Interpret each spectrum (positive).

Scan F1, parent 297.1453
120.0812 999 C8H10N+ (C6H11NO5 lost)
84.0815 331 C5H10N+
297.1460 235 C14H21N2O5+ (precursor)
166.0502 214 C8H8NO3+ (C6H13NO2 lost)
191.1184 203 C11H15N2O+ (C3H6O4 lost)
192.1218 188
110.0718 179
70.0660 178 C4H8N+
86.0971 169 C5H12N+
72.0816 147 C4H10N+
129.1027 123 C6H13N2O+ (C8H8O4 lost)
116.0711 114 C5H10NO2+ (C9H11NO3 lost)
150.0587 114
130.0867 101 C6H12NO2+ (C8H9NO3 lost)
192.1026 97 C11H14NO2+ (C3H7NO3 lost)
84.0451 82 C4H6NO+
156.0772 77
255.1539 67
254.1508 61
74.0609 48 C3H8NO+
124.0874 40
147.0445 39
147.1132 38
123.0798 38
203.1182 37
172.0974 36
102.0555 34
114.0667 33
122.0718 32
88.0400 32
136.0761 32
56.0505 31
70.0296 31
136.0398 30
104.0535 29
281.1075 28
Result: Best ion formula, uncertain: C14H21N2O5+. RT 8.7 min.

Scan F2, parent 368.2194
368.2189 999 C18H30N3O5+ (precursor)
84.0815 311 C5H10N+
70.0660 278 C4H8N+
110.0718 199 C5H8N3+
322.2131 179 C17H28N3O3+ (CH2O2 lost)
86.0971 158 C5H12N+
282.1534 153
116.0711 149 C5H10NO2+
129.1026 130 C6H13N2O+
72.0816 123 C4H10N+
130.0866 107 C6H12NO2+
156.0771 104 C6H10N3O2+
281.1500 72 C14H21N2O4+ (C4H9NO lost)
84.0451 70 C4H6NO+
239.1392 61 C12H19N2O3+ (C6H11NO2 lost)
147.1130 60 C6H15N2O2+
351.1373 58
128.0710 57 C6H10NO2+
112.0873 51 C5H10N3+
148.0759 48 C9H10NO+
120.0812 43 C8H10N+
323.1977 43 C17H27N2O4+ (CH3NO lost)
114.0666 39 C4H8N3O+
74.0609 39 C3H8NO+
88.0400 37 C3H6NO2+
175.1199 35
136.0760 33 C8H10NO+
223.1564 32 C13H21NO2+•
102.0555 29 C4H8NO2+
140.0710 29 C7H10NO2+
56.0504 29 C3H6N+
350.1722 28
180.1020 25 C10H14NO2+ (C8H16N2O3 lost)
118.0868 25 C5H12NO2+
95.0610 25 C5H7N2+
252.0734 23
Result: Best ion formula, uncertain: C18H30N3O5+. RT 8.7 min.

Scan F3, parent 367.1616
281.1503 999 C14H21N2O4+ (C2H2N2O2 lost)
84.0815 338 C5H10N+
350.1354 319 C16H20N3O6+ (NH3 lost)
70.0660 310 C4H8N+
86.0971 254 C5H12N+
72.0816 182 C4H10N+
116.0711 175 C5H10NO2+
129.1026 155 C6H13N2O+
110.0718 154 C5H8N3+
130.0866 112 C6H12NO2+
175.1196 92 C6H15N4O2+ (C10H8O4 lost)
84.0451 88 C4H6NO+
156.0771 62 C6H10N3O2+
88.0400 62 C3H6NO2+
147.0919 54 C9H11N2+
324.1563 54 C15H22N3O5+ (HNCO lost)
102.0556 54 C4H8NO2+
120.0813 52 C8H10N+
74.0609 51 C3H8NO+
151.0393 49 C8H7O3+
147.1129 47 C6H15N2O2+
60.0453 46 C2H6NO+
114.0667 39
153.0410 38
86.0607 37
128.0710 36
122.0717 36
203.0494 36
130.0503 35
201.1237 34
136.0762 31
112.0875 30
308.1613 29
118.0867 29
223.1565 28
217.1305 28
Result: Best ion formula, uncertain: C16H23N4O6+. RT 8.7 min.

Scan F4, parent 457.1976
422.1608 999 C24H24NO6+ (H2O + NH3 lost)
323.0922 880 C19H15O5+ (C5H14N2O2 lost)
72.0816 733 C4H10N+
201.0552 705 C12H9O3+
70.0660 622 C4H8N+
439.1874 507 C24H27N2O6+ (H2O lost)
256.0610 404 C14H10NO4+
84.0815 356 C5H10N+
86.0971 296 C5H12N+
298.1082 264 C17H16NO4+ (C7H13NO3 lost)
116.0712 230 C5H10NO2+
110.0718 219
129.1027 194 C6H13N2O+
114.0667 152
394.1658 139 C23H24NO5+ (CH5NO2 lost)
138.0554 123 C7H8NO2+
287.0919 118 C16H15O5+ (C8H14N2O2 lost)
297.1165 111 C21H15NO+•
291.0659 107
84.0451 107 C4H6NO+
130.0867 99 C6H12NO2+
156.0772 90
229.1553 86 C11H21N2O3+
352.1186 82 C20H18NO5+ (C4H11NO2 lost)
218.0815 77 C12H12NO3+
315.1351 71 C17H19N2O4+ (C7H10O3 lost)
122.0717 71
213.1238 68 C10H17N2O3+
120.0813 65 C8H10N+
147.1132 58 C6H15N2O2+
98.0606 57 C5H8NO+
126.0554 56 C6H8NO2+
136.0761 56 C8H10NO+
316.1163 55
175.0758 55 C11H11O2+
74.0609 53 C3H8NO+
Result: Likely formula C24H28N2O7 ([M+H]+, ion C24H29N2O7+). RT 8.7 min.
Chance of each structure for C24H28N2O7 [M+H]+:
COc1cc(C2c3cc(O)c(OC)cc3C=C(C(=O)O)C2C(=O)NCCCCN)ccc1O (in silico) 11%
none of these 89%

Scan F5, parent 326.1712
194.0677 999
110.0718 378 C5H8N3+
156.0771 354 C6H10N3O2+ (C9H14O3 lost)
84.0815 241 C5H10N+
70.0660 221 C4H8N+
86.0971 150 C5H12N+
280.1664 141 C14H22N3O3+ (CH2O2 lost)
326.1710 136 C15H24N3O5+ (precursor)
116.0711 124 C5H10NO2+
129.1026 113 C6H13N2O+ (C9H11NO4 lost)
72.0816 104 C4H10N+
120.0812 70 C8H10N+
130.0866 65 C6H12NO2+ (C9H12N2O3 lost)
84.0451 57 C4H6NO+
209.0811 49 C11H13O4+ (C4H11N3O lost)
118.0867 48 C5H12NO2+
136.0761 39
262.1561 37
147.1131 35
152.0571 34
308.1607 32
88.0400 31
308.1971 31
194.1046 30
114.0666 29
195.0710 25
235.1075 25
98.9847 21
183.1497 21
102.0555 21
95.0610 21
Result: Likely formula C15H23N3O5 ([M+H]+, ion C15H24N3O5+). Likely class: Carboxylic acids and derivatives. RT 8.7 min.
Chance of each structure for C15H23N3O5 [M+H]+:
O=C(O)CCCCCCCC(=O)NC(Cc1cnc[nH]1)C(=O)O (in silico) 19%
none of these 81%

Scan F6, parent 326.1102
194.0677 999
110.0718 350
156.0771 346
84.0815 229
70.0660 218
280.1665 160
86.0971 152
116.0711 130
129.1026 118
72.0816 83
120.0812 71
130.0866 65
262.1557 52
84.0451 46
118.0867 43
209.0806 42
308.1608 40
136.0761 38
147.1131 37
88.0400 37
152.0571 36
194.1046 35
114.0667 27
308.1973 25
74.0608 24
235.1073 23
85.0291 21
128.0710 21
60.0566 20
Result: Tentative formulas, best first: C12H16N5O6+ (score 0.56, explains 88%). The first would be C12H15N5O6 as [M+H]+. Under C12H16N5O6+: main product ions: 156.0771 C6H10N3O2+, 130.0866 C6H12NO2+, 129.1026 C6H13N2O+, 120.0812 C8H10N+, 118.0867 C5H12NO2+, 116.0711 C5H10NO2+, 110.0718 C5H8N3+, 86.0971 C5H12N+, 84.0815 C5H10N+, 84.0451 C4H6NO+, 72.0816 C4H10N+, 70.0660 C4H8N+. Precursor loses C5H8O4 to 194.0677. RT 8.7 min.

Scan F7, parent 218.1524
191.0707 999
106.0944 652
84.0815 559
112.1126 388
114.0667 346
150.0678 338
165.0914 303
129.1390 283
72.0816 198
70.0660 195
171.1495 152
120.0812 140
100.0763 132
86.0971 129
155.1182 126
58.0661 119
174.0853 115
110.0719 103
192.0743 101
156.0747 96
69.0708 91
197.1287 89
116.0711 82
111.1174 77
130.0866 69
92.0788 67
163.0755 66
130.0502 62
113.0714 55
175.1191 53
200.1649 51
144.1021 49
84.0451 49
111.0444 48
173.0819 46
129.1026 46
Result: By mass alone: 116.0711 C5H10NO2+, 112.1126 C7H14N+, 111.1174 C8H15+, 100.0763 C5H10NO+, 86.0971 C5H12N+, 84.0815 C5H10N+, 72.0816 C4H10N+, 70.0660 C4H8N+, 69.0708 C5H9+, 58.0661 C3H8N+. Commonly read as 84.0815 (lysine or pipecolate immonium), 70.0660 (proline immonium), though other structures fit. RT 8.7 min.

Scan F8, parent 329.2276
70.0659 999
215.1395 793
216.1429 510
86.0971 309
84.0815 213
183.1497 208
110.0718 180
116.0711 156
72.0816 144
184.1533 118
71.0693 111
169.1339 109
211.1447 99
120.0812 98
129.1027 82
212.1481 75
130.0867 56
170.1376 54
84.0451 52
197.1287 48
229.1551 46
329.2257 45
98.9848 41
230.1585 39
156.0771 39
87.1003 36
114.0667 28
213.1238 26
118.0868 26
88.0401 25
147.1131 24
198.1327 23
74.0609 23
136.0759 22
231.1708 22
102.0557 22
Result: By mass alone: 120.0812 C8H10N+, 116.0711 C5H10NO2+, 86.0971 C5H12N+, 84.0815 C5H10N+, 84.0451 C4H6NO+, 72.0816 C4H10N+, 70.0659 C4H8N+. Commonly read as 86.0971 (leucine or isoleucine immonium), 84.0815 (lysine or pipecolate immonium), 70.0659 (proline immonium), though other structures fit. RT 8.8 min.

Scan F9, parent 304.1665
159.0921 999 C10H11N2+ (C6H11NO3 lost)
84.0815 645 C5H10N+
287.1399 613 C16H19N2O3+ (NH3 lost)
144.0812 437 C10H10N+ (C6H12N2O3 lost)
70.0660 343 C4H8N+
120.0813 326 C8H10N+ (C8H12N2O3 lost)
72.0816 308 C4H10N+
116.0711 272 C5H10NO2+ (C11H12N2O lost)
132.0813 263 C9H10N+ (C7H12N2O3 lost)
110.0719 235 C5H8N3+ (C11H14O3 lost)
129.1027 228 C6H13N2O+ (C10H9NO2 lost)
170.0605 227 C11H8NO+ (C5H14N2O2 lost)
86.0972 216 C5H12N+
84.0451 189 C4H6NO+
130.0656 185 C9H8N+ (C7H14N2O3 lost)
88.0400 154 C3H6NO2+
130.0867 147 C6H12NO2+ (C10H10N2O lost)
259.1447 106 C15H19N2O2+ (CH3NO lost)
156.0772 96 C6H10N3O2+ (C10H12O lost)
114.0668 67 C4H8N3O+ (C12H14O2 lost)
102.0555 63 C4H8NO2+
147.1132 61 C6H15N2O2+ (C10H7NO lost)
166.0866 56 C9H12NO2+ (C7H10N2O lost)
175.1199 55
74.0609 52 C3H8NO+
241.1348 48 C15H17N2O+ (CH5NO2 lost)
128.0711 48 C6H10NO2+ (C10H12N2O lost)
70.0297 46 C3H4NO+
304.1654 44 C16H22N3O3+ (precursor)
112.0877 43 C5H10N3+ (C11H12O3 lost)
136.0763 42 C8H10NO+ (C8H12N2O2 lost)
56.0504 41 C3H6N+
60.0454 40
130.0508 35
85.0848 35
98.0607 34
Result: Tentatively tryptophylvaline, CC(C)C(NC(=O)C(N)Cc1c[nH]c2ccccc12)C(=O)O or a related isomer (C16H21N3O3, [M+H]+). Likely class: Carboxylic acids and derivatives. RT 8.8 min.
Chance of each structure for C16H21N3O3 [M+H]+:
tryptophylvaline, CC(C)C(NC(=O)C(N)Cc1c[nH]c2ccccc12)C(=O)O 69%
none of these 31%

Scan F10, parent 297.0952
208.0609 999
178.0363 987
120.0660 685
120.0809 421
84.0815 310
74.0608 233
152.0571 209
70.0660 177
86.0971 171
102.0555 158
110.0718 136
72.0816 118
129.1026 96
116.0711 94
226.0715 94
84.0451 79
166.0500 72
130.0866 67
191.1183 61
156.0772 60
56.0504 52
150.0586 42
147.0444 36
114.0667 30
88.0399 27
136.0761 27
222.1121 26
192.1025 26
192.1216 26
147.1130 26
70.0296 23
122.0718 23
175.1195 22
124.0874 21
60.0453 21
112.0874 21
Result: Tentative formulas, best first: C10H13N6O5+ (score 0.11, explains 100%). By mass alone: 156.0772 C6H10N3O2+, 120.0809 C8H10N+, 120.0660 C4H10NO3+, 116.0711 C5H10NO2+, 102.0555 C4H8NO2+, 86.0971 C5H12N+, 84.0815 C5H10N+, 84.0451 C4H6NO+, 74.0608 C3H8NO+, 72.0816 C4H10N+, 70.0660 C4H8N+, 56.0504 C3H6N+. Commonly read as 120.0809 (phenylalanine immonium), 86.0971 (leucine or isoleucine immonium), 84.0815 (lysine or pipecolate immonium), though other structures fit. RT 8.8 min.

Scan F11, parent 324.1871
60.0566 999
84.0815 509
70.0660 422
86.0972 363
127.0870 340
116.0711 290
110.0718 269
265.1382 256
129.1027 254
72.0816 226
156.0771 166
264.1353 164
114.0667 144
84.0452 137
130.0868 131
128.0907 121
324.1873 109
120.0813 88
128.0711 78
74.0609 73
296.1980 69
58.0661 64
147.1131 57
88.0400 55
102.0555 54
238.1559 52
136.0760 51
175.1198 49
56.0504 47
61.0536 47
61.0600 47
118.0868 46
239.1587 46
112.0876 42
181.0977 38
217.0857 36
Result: By mass alone: 147.1131 C6H15N2O2+, 120.0813 C8H10N+, 116.0711 C5H10NO2+, 102.0555 C4H8NO2+, 88.0400 C3H6NO2+, 86.0972 C5H12N+, 84.0815 C5H10N+, 84.0452 C4H6NO+, 74.0609 C3H8NO+, 72.0816 C4H10N+, 70.0660 C4H8N+, 58.0661 C3H8N+. Commonly read as 86.0972 (leucine or isoleucine immonium), 84.0815 (lysine or pipecolate immonium), 70.0660 (proline immonium), though other structures fit. RT 8.8 min.

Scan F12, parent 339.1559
322.1404 999
164.0709 520 C9H10NO2+ (C7H13NO4 lost)
152.0710 465 C8H10NO2+ (C8H13NO4 lost)
223.0829 390
70.0660 346 C4H8N+
84.0815 330 C5H10N+
303.1348 301 C16H19N2O4+ (2 H2O lost)
182.0817 239 C9H12NO3+ (C7H11NO3 lost)
136.0760 220 C8H10NO+
116.0711 175 C5H10NO2+
86.0972 172 C5H12N+
137.0462 152
72.0816 152 C4H10N+
170.0815 125 C8H12NO3+ (C8H11NO3 lost)
129.1027 122 C6H13N2O+
110.0718 121
130.0867 91 C6H12NO2+
120.0813 82 C8H10N+
84.0452 67 C4H6NO+
118.0867 65 C5H12NO2+
156.0770 57
280.1303 57
234.1244 56
150.0554 55 C8H8NO2+ (C8H15NO4 lost)
134.0604 53 C8H8NO+
175.1198 51
188.0829 45
142.0867 43 C7H12NO2+ (C9H11NO4 lost)
122.0605 40 C7H8NO+
128.0711 39
114.0667 38
321.1464 37
88.0400 37
147.1130 36
296.1614 35
112.0874 35
Result: Best ion formula, uncertain: C16H23N2O6+. Another ion of the same compound would help confirm this. RT 8.8 min.

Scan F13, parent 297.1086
208.0608 999 C10H10NO4+ (C3H7NO2 lost)
178.0363 416 C5H8NO6+ (C8H9N lost)
120.0660 303 C4H10NO3+ (C9H7NO3 lost)
120.0809 179 C8H10N+ (C5H7NO6 lost)
84.0815 154 C5H10N+
74.0608 109 C3H8NO+
152.0570 93
86.0971 92 C5H12N+
70.0660 91 C4H8N+
226.0715 86 C10H12NO5+ (C3H5NO lost)
102.0555 73 C4H8NO2+ (C9H9NO4 lost)
72.0816 70 C4H10N+
110.0718 69
116.0711 58 C5H10NO2+ (C8H7NO4 lost)
129.1026 56 C6H13N2O+ (C7H4O5 lost)
130.0867 35
84.0451 35
166.0502 29
156.0770 27
56.0504 27
191.1182 23
209.0641 23
147.0444 22
Result: Likely formula C13H16N2O6 ([M+H]+, ion C13H17N2O6+). RT 8.8 min.

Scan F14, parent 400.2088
400.2070 999 C18H30N3O7+ (precursor)
70.0660 575 C4H8N+
84.0815 487 C5H10N+
86.0972 407 C5H12N+
116.0711 320 C5H10NO2+
110.0718 306 C5H8N3+
72.0816 262 C4H10N+
129.1027 214 C6H13N2O+
354.2034 211 C17H28N3O5+ (CH2O2 lost)
114.0667 204 C4H8N3O+
156.0771 168 C6H10N3O2+
130.0867 132 C6H12NO2+
183.1190 118
84.0451 114 C4H6NO+
122.0717 97 C6H8N3+
213.1237 86 C10H17N2O3+ (C8H13NO4 lost)
136.0761 73 C8H10NO+
88.0400 73 C3H6NO2+
74.0609 71 C3H8NO+
147.1132 69 C6H15N2O2+
120.0812 69 C8H10N+
102.0556 63 C4H8NO2+
128.0710 62 C6H10NO2+
112.0875 58 C5H10N3+
123.0795 49
175.1199 42
70.0297 41 C3H4NO+
95.0610 38 C5H7N2+
56.0505 38 C3H6N+
60.0453 37 C2H6NO+
134.0967 37 C9H12N+
86.0608 37 C4H8NO+
206.0936 36 C10H12N3O2+ (C8H18O5 lost)
211.1441 36 C11H19N2O2+ (C7H11NO5 lost)
201.1239 36 C9H17N2O3+ (C9H13NO4 lost)
162.1029 34 C9H12N3+
Result: Best ion formula, uncertain: C18H30N3O7+. Another ion of the same compound would help confirm this. RT 8.8 min.

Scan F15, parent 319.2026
319.2022 999 C18H27N2O3+ (precursor)
84.0815 181 C5H10N+
70.0660 152 C4H8N+
116.0711 111 C5H10NO2+
277.1304 102
110.0718 93
86.0971 89 C5H12N+
127.0870 85 C6H11N2O+ (C12H16O2 lost)
72.0816 71 C4H10N+
130.0866 67 C6H12NO2+ (C12H15NO lost)
148.1124 63 C10H14N+ (C8H13NO3 lost)
129.1027 59 C6H13N2O+ (C12H14O2 lost)
302.1251 55
120.0812 54 C8H10N+ (C10H17NO3 lost)
155.0819 40 C7H11N2O2+ (C11H16O lost)
84.0451 31 C4H6NO+
274.1304 29
277.1917 28 C16H25N2O2+ (C2H2O lost)
156.0771 28
275.2127 28 C17H27N2O+ (CO2 lost)
136.0761 24 C8H10NO+ (C10H17NO2 lost)
88.0400 20 C3H6NO2+
260.1027 18
147.1132 18 C6H15N2O2+ (C12H12O lost)
177.1028 18 C10H13N2O+ (C8H14O2 lost)
114.0667 17
126.0918 17 C7H12NO+ (C11H15NO2 lost)
128.0712 15 C6H10NO2+ (C12H17NO lost)
60.0454 15 C2H6NO+
74.0608 14 C3H8NO+
128.1074 14 C7H14NO+ (C11H13NO2 lost)
102.0556 13 C4H8NO2+
189.1238 13 C8H17N2O3+ (C10H10 lost)
263.1393 13 C14H19N2O3+ (C4H8 lost)
188.0707 13 C11H10NO2+ (C7H17NO lost)
113.0716 12 C5H9N2O+
Result: Best ion formula, uncertain: C18H27N2O3+. A better scan would help confirm this. RT 8.8 min.

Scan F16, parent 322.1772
181.0975 999 C9H13N2O2+ (C7H11NO2 lost)
60.0566 510
84.0815 396 C5H10N+
70.0660 393 C4H8N+
185.0925 313 C8H13N2O3+ (C8H11NO lost)
138.0917 304 C8H12NO+ (C8H12N2O3 lost)
168.0659 290 C8H10NO3+ (C8H14N2O lost)
86.0971 252 C5H12N+
116.0711 220 C5H10NO2+
127.0870 205 C6H11N2O+ (C10H13NO3 lost)
72.0816 176 C4H10N+
264.1350 173 C13H18N3O3+ (C3H6O lost)
110.0718 156 C5H8N3+
129.1027 137 C6H13N2O+ (C10H11NO3 lost)
175.1195 137
114.0667 132 C4H8N3O+
84.0451 88 C4H6NO+
128.0710 84 C6H10NO2+ (C10H14N2O2 lost)
130.0868 79 C6H12NO2+ (C10H12N2O2 lost)
156.0769 78 C6H10N3O2+ (C10H14O2 lost)
305.1601 75
120.0812 75 C8H10N+
144.1022 70 C7H14NO2+ (C9H10N2O2 lost)
112.0875 54 C5H10N3+
136.0761 48 C8H10NO+ (C8H14N2O3 lost)
238.1554 39
147.1131 37
102.0556 37
88.0399 36
124.0760 35
163.0868 34
304.1643 34
145.1059 33
74.0608 33
56.0504 29
130.0503 27
Result: Best ion formula, uncertain: C16H24N3O4+. RT 8.8 min.

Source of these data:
Sample origin: Mus musculus
Acquired on: Q-Exactive
Study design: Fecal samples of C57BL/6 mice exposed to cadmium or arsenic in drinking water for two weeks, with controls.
Sample metadata: material: feces; method: nanoLC Q-Exactive positive DDA; time: 2 weeks exposure; strain: C57BL/6; medium: drinking water
Project: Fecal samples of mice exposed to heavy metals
